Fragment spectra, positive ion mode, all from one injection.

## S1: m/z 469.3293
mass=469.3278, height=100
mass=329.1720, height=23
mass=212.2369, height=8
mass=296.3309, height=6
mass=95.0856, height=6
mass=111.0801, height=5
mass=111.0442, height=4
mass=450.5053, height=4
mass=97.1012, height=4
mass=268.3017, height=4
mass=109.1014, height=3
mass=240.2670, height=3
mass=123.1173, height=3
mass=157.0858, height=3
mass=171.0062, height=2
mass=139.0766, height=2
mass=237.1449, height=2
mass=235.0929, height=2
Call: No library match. Formula: undetermined. Fragments with one fitting formula: 139.0766 C8H11O2+, 123.1173 C9H15+, 109.1014 C8H13+, 97.1012 C7H13+, 95.0856 C7H11+. Retention time: 4859 s.

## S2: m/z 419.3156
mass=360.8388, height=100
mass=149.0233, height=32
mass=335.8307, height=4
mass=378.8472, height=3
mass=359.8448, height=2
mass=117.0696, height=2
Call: Ion formula probably C26H43O4+. This scan alone may not settle the call. Some main peaks are unassigned, so the spectrum may be mixed. Retention time: 4906 s.

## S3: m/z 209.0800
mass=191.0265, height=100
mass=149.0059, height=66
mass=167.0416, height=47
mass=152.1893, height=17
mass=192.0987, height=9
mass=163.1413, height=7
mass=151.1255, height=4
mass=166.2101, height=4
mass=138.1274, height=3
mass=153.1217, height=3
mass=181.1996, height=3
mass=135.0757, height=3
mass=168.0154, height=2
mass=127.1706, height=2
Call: Ion formula probably C11H13O4+. This scan alone may not settle the call. Some main peaks are unassigned, so the spectrum may be mixed. Retention time: 4910 s.

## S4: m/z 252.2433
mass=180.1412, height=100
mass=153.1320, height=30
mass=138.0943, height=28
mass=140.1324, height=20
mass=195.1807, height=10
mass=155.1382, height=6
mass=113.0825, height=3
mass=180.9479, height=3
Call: Ion formula C15H30N3+; adduct and structure open. This scan alone may not settle the call. Some main peaks are unassigned, so the spectrum may be mixed. Retention time: 4888 s.

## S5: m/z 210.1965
mass=151.1230, height=100 (C9H15N2+)
mass=168.1383, height=82
mass=113.1074, height=70 (C6H13N2+)
mass=193.1697, height=58 (C12H21N2+)
mass=154.1421, height=37
mass=154.1225, height=34
mass=194.1537, height=30
mass=125.0961, height=27
mass=153.1385, height=25 (C9H17N2+)
mass=96.0809, height=22 (C6H10N+)
mass=150.1283, height=18 (C10H16N+)
mass=124.1121, height=17 (C8H14N+)
mass=169.1329, height=16
mass=133.0285, height=13
mass=110.0964, height=13 (C7H12N+)
mass=187.9770, height=13
mass=91.0542, height=12 (C7H7+)
mass=109.1012, height=10 (C8H13+)
Call: Likely formula C12H23N3 ([M+H]+, ion C12H24N3+). This scan alone may not settle the call. Retention time: 4850 s.

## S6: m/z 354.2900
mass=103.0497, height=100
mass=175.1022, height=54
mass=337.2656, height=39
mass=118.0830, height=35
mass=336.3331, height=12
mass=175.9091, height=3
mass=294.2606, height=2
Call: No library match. Formula: undetermined. Neutral losses: NH3 to 337.2656. Fragments with one fitting formula: 103.0497 C3H7N2O2+. Retention time: 4876 s.

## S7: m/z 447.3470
mass=149.0233, height=100 (C8H5O3+)
mass=109.1013, height=6 (C8H13+)
mass=123.1170, height=6 (C9H15+)
mass=361.0244, height=5
mass=266.7305, height=5
mass=235.1421, height=4
mass=205.8771, height=4
mass=331.6768, height=4
mass=158.0685, height=4
mass=139.0036, height=4
mass=318.3081, height=3
mass=110.1167, height=3
mass=126.1701, height=3
Call: Ion formula probably C28H47O4+. This scan alone may not settle the call. Retention time: 4873 s.

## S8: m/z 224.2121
mass=164.1433, height=100 (C11H18N+)
mass=182.1537, height=71
mass=167.1540, height=35 (C10H19N2+)
mass=125.1074, height=27 (C7H13N2+)
mass=181.1694, height=12 (C11H21N2+)
mass=164.1069, height=12
mass=207.1855, height=10 (C13H23N2+)
mass=98.0965, height=9 (C6H12N+)
mass=165.1386, height=9 (C10H17N2+)
mass=100.1121, height=9 (C6H14N+)
mass=124.1120, height=8 (C8H14N+)
mass=138.1275, height=8 (C9H16N+)
mass=111.0804, height=6
mass=153.1381, height=6 (C9H17N2+)
mass=206.1162, height=6
mass=110.0965, height=6 (C7H12N+)
mass=182.1168, height=6
mass=206.1531, height=5
Call: Likely formula C13H25N3 ([M+H]+, ion C13H26N3+). Retention time: 4898 s.
Possible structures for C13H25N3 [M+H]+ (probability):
- 0.11 CC(C)C1N2CC3(C)CN1CC(C)(C2)C3N
- 0.89 none of these

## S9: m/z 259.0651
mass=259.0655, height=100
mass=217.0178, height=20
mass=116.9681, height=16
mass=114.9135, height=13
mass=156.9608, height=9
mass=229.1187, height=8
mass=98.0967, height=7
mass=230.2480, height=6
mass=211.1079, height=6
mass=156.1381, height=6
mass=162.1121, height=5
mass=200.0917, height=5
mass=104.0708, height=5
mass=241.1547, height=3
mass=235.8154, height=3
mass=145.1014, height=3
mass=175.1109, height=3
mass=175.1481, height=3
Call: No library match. Formula: undetermined. Neutral losses: C3H6 to 217.0178. Retention time: 4883 s.

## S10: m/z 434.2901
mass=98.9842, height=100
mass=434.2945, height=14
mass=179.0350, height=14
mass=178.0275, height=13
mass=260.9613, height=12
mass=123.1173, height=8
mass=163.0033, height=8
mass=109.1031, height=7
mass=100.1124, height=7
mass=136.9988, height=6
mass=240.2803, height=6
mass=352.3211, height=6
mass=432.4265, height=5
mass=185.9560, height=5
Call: Ion formula probably C25H40NO5+. This scan alone may not settle the call. Retention time: 4899 s.

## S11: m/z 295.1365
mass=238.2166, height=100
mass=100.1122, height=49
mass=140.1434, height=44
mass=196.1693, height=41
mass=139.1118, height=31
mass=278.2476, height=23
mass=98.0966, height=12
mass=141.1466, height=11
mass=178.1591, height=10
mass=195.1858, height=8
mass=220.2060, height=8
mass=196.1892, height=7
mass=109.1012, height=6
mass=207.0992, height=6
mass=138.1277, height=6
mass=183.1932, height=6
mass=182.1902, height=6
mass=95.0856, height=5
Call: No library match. Formula: undetermined. Fragments with one fitting formula: 109.1012 C8H13+, 100.1122 C6H14N+, 98.0966 C6H12N+. Retention time: 4908 s.

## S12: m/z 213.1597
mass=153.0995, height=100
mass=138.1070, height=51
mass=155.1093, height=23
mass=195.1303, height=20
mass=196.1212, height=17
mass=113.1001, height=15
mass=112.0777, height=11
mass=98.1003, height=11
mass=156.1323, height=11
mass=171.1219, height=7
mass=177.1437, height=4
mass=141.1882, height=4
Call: Ion formula probably C11H21N2O2+. Some main peaks are unassigned, so the spectrum may be mixed. Retention time: 4921 s.

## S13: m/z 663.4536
mass=495.2654, height=100 (C30H40O4P+)
mass=551.3283, height=74 (C34H48O4P+)
mass=607.3912, height=23 (C38H56O4P+)
mass=439.2037, height=11 (C26H32O4P+)
mass=663.4551, height=4 (C42H64O4P+ (precursor))
Call: [M+H]+ of C42H63O4P, probably Tris(2,4-di-tert-butylphenyl)phosphate, CC(C)(C)c1ccc(OP(=O)(Oc2ccc(C(C)(C)C)cc2C(C)(C)C)Oc2ccc(C(C)(C)C)cc2C(C)(C)C)c(C(C)(C)C)c1. Class: Organic phosphoric acids and derivatives. Retention time: 4847 s.
Possible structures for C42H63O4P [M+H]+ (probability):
- 0.80 Tris(2,4-di-tert-butylphenyl)phosphate, CC(C)(C)c1ccc(OP(=O)(Oc2ccc(C(C)(C)C)cc2C(C)(C)C)Oc2ccc(C(C)(C)C)cc2C(C)(C)C)c(C(C)(C)C)c1
- 0.04 tris(3,5-ditert-butylphenyl) phosphate, CC(C)(C)c1cc(OP(=O)(Oc2cc(C(C)(C)C)cc(C(C)(C)C)c2)Oc2cc(C(C)(C)C)cc(C(C)(C)C)c2)cc(C(C)(C)C)c1
- 0.16 none of these

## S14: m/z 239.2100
mass=239.2116, height=100 (C14H27N2O+ (precursor))
mass=182.1538, height=35 (C11H20NO+)
mass=222.1850, height=13 (C14H24NO+)
mass=196.1694, height=11 (C12H22NO+)
mass=197.0407, height=9
mass=221.2011, height=8 (C14H25N2+)
mass=124.1122, height=7 (C8H14N+)
mass=164.1434, height=6 (C11H18N+)
mass=116.9681, height=6
mass=139.1118, height=6 (C9H15O+)
mass=138.1278, height=5 (C9H16N+)
mass=196.0394, height=5
mass=125.0961, height=4 (C8H13O+)
mass=98.0965, height=3 (C6H12N+)
mass=178.1590, height=3 (C12H20N+)
mass=117.9715, height=2
mass=138.0004, height=2
mass=126.1278, height=2 (C8H16N+)
Call: Likely formula C14H26N2O ([M+H]+, ion C14H27N2O+). Retention time: 4927 s.

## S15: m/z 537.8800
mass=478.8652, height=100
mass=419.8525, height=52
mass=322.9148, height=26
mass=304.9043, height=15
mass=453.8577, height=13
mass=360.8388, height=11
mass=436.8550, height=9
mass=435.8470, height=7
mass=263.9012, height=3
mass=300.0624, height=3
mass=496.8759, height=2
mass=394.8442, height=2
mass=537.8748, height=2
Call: Reads as inorganic or metal-containing ion. Retention time: 4866 s.

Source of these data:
Organism: Homo sapiens
MS platform: LTQ Orbitrap Velos
Treatment: mock infection
Method: lipidomics, positive mode, LTQ Orbitrap Velos, HSS T3 column
Extract: MPLEx chloroform/methanol, organic phase
Material: primary human airway epithelial cells
Time: 36 h
Project: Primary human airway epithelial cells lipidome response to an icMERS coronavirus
